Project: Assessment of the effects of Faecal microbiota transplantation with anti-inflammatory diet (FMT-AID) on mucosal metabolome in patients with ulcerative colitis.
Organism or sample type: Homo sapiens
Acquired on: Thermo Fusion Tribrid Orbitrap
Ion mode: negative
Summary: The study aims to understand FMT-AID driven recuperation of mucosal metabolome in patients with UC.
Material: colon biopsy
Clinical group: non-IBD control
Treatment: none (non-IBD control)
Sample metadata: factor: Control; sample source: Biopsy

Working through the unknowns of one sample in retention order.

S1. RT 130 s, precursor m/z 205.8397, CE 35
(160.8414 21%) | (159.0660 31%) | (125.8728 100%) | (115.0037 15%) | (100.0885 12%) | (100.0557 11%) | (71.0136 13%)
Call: Likely inorganic or metal-containing ion. (p = 0.80)

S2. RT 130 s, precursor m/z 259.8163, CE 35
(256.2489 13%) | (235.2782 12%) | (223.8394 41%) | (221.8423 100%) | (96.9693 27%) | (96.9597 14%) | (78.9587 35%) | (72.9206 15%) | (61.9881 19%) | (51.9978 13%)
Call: Likely inorganic or metal-containing ion. (p = 0.80)

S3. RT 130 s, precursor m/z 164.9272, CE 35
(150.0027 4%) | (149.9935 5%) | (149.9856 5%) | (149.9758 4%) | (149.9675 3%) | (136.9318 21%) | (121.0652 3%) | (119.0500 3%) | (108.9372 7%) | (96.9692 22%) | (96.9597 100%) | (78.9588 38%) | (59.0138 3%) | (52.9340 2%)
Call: Likely inorganic or metal-containing ion. (p = 0.80) The spectrum may be mixed.

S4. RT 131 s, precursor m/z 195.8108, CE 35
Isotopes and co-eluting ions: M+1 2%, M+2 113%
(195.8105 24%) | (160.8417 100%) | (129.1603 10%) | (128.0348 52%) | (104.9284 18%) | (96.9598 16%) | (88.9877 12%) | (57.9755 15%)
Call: Likely inorganic or metal-containing ion. (p = 0.80)

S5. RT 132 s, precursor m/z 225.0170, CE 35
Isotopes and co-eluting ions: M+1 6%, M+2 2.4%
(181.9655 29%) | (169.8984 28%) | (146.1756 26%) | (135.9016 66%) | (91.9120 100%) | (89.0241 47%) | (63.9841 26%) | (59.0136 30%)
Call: Best ion formula, uncertain: C6H10O7P-. A better scan would help confirm this. Some main peaks are unassigned, so the spectrum may be mixed.

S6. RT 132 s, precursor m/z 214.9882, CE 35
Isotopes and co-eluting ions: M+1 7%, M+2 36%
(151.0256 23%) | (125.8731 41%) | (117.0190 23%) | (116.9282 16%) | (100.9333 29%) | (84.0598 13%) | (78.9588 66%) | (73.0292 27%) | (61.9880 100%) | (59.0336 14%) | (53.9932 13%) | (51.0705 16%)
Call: Likely inorganic or metal-containing ion. A better scan would help confirm this. (p = 0.78)

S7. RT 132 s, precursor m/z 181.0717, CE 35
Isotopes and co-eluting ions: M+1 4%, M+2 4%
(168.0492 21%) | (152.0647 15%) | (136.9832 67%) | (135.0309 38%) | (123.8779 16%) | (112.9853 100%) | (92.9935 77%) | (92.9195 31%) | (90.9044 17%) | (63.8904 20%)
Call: Best ion formula, uncertain: C6H13O6-. Some main peaks are unassigned, so the spectrum may be mixed.

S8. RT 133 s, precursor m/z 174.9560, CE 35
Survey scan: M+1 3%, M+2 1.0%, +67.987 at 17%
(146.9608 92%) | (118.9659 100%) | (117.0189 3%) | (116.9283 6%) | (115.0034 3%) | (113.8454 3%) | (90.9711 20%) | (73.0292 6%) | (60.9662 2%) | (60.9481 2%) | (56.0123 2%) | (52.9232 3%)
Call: Likely calcium adduct ion: CaC3H3O6-. (p = 0.89)
